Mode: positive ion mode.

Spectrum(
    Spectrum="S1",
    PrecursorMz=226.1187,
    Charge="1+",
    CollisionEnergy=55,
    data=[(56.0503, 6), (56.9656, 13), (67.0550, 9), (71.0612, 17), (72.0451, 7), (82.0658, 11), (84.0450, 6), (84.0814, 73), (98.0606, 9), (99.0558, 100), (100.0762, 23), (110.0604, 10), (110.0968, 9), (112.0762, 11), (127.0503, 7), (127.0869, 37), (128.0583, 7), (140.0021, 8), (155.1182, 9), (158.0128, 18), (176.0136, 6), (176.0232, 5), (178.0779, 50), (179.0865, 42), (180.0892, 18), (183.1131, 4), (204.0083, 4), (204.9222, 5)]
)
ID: Tentative composition C10H16N3O3+. (p = 0.78). Eluted at 7.5 min.
Annotated peaks: 155.1182: C8H15N2O+ (C2HNO2 lost); 127.0869: C6H11N2O+ (C4H5NO2 lost); 127.0503: C5H7N2O2+ (C5H9NO lost); 112.0762: C6H10NO+; 110.0968: C7H12N+; 110.0604: C6H8NO+; 100.0762: C5H10NO+; 99.0558: C4H7N2O+; 98.0606: C5H8NO+; 84.0814: C5H10N+; 84.0450: C4H6NO+; 82.0658: C5H8N+; 72.0451: C3H6NO+; 71.0612: C3H7N2+; 67.0550: C5H7+; 56.0503: C3H6N+

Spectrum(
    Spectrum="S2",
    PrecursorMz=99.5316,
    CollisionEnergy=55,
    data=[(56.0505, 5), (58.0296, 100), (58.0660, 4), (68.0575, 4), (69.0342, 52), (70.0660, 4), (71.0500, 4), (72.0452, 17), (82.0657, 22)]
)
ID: Unknown. The spectrum may be mixed. Eluted at 7.5 min.

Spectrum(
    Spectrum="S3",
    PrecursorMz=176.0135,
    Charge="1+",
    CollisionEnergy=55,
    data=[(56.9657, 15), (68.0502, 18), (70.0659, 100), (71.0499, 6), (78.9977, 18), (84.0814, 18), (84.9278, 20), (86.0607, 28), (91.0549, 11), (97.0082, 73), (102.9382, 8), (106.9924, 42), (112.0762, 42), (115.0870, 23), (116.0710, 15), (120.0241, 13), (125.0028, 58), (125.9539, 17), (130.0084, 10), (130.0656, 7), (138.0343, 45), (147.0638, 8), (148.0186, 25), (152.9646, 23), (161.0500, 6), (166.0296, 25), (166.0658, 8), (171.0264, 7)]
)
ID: Mass differences fit CO to 148.0186. Small ions: 71.0499 C4H7O+, 68.0502 C4H6N+. Eluted at 7.5 min.

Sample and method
Species: Bacteroides thetaiotaomicron
Instrument: Thermo Q-Exactive HF
Strain: ATCC 29148
Method: Fmoc-derivatization-LC-HRMS
Time: 24 h
Material: microbial cells
Treatment: 13C-labelled inulin tracer
Run details: sample source: Bacteroides thetaiotaomicron cells
Dataset: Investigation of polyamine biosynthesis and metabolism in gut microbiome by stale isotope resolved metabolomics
